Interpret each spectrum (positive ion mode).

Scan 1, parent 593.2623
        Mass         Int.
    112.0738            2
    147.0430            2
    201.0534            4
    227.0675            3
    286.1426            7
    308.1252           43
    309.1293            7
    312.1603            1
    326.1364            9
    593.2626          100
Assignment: Tentative composition C34H38N2NaO6+. Observed at 433 s.
Annotated peaks: 112.0738 C4H11NNaO+ | 201.0534 C12H9O3+ | 227.0675 C12H12NaO3+ | 286.1426 C17H20NO3+ | 308.1252 C17H19NNaO3+ | 326.1364 C17H21NNaO4+ | 593.2626 C34H38N2NaO6+ precursor

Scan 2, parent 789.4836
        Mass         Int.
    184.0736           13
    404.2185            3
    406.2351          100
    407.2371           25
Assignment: Tentatively guineensine, CC(C)CNC(=O)C=CC=CCCCCCCC=Cc1ccc2c(c1)OCO2 or a related isomer (C24H33NO3, [2M+Na]+). This ion alone may not settle the call. Observed at 482 s.
Annotated peaks: 184.0736 C10H11NNaO+ | 406.2351 C24H33NNaO3+

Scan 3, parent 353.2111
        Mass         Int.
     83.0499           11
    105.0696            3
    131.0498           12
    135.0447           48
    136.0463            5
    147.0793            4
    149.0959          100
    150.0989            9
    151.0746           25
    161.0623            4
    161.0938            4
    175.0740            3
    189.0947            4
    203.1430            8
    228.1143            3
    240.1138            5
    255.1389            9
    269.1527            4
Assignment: Tentative composition C23H29O3+. Observed at 452 s.
Annotated peaks: 83.0499 C5H7O+ | 131.0498 C9H7O+ | 135.0447 C8H7O2+ | 149.0959 C10H13O+ | 151.0746 C9H11O2+ | 203.1430 C14H19O+

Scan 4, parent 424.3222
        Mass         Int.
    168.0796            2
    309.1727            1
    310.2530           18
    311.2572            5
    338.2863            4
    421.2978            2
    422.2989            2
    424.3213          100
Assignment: Ranked ion formulas (unconfirmed): C28H42NO2+ (50% of fragment height). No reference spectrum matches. Observed at 459 s.

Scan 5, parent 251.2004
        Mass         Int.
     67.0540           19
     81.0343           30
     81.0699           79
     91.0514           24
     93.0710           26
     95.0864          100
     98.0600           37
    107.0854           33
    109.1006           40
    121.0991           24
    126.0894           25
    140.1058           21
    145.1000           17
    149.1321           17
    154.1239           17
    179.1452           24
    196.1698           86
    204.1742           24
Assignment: Composition C16H27O2+; not identified further. Observed at 454 s.

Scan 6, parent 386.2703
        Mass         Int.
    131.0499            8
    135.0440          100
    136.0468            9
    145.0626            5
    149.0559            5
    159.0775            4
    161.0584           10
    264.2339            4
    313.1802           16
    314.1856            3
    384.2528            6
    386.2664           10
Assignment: Ranked ion formulas (unconfirmed): C24H36NO3+ (38% of fragment height). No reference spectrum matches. Observed at 491 s.

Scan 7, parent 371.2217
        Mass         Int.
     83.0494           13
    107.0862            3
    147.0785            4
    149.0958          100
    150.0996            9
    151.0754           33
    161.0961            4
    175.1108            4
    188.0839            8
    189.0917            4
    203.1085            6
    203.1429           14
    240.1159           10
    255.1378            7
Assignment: Tentative composition C23H31O4+. Observed at 452 s.
Annotated peaks: 83.0494 C5H7O+ | 149.0958 C10H13O+ | 151.0754 C9H11O2+ | 203.1429 C14H19O+ | 255.1378 C17H19O2+

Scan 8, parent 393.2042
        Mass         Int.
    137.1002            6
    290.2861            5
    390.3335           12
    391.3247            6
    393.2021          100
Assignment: Tentative composition C23H30NaO4+. This ion alone may not settle the call. Observed at 450 s.

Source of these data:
Source given for the study: food metagenome
Acquired on: maXis
Study design: Untargeted metabolomics of diverse complex food samples, including condiments, sauces, spices and sweeteners, extracted with ethanol. The study is a survey of food chemistry with no designed group comparison.
Preparation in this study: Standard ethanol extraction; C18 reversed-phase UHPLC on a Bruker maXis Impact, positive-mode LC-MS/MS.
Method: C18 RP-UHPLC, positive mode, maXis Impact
Extract: ethanol
Data set: GFOP - Food - Plate10 complex condiments
MassIVE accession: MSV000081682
